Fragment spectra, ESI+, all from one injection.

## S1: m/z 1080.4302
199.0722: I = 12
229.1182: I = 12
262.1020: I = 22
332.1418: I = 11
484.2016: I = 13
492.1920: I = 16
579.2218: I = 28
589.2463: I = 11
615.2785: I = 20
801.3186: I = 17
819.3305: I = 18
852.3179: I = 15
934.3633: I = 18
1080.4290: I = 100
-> Unassigned. tR 2.6 min.

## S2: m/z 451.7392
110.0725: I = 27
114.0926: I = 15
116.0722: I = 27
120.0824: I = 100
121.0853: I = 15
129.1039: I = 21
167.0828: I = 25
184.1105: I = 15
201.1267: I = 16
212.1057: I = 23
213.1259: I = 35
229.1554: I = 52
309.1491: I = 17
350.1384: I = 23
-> Low-mass fragments fit 129.1039 C6H13N2O+, 116.0722 C5H10NO2+. tR 3.8 min.

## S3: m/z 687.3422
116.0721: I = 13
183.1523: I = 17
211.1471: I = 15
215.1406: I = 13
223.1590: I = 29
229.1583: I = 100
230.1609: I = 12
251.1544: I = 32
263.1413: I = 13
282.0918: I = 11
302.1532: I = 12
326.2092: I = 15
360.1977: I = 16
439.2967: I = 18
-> Low-mass fragments fit 116.0721 C5H10NO2+. tR 4.0 min.

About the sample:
Source given for the study: environmental samples
Instrument: maXis
Preparation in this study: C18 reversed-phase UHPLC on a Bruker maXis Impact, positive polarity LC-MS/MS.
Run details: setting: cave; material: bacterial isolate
Data set: Cave Bacteria Metabolic Profiling
Accession: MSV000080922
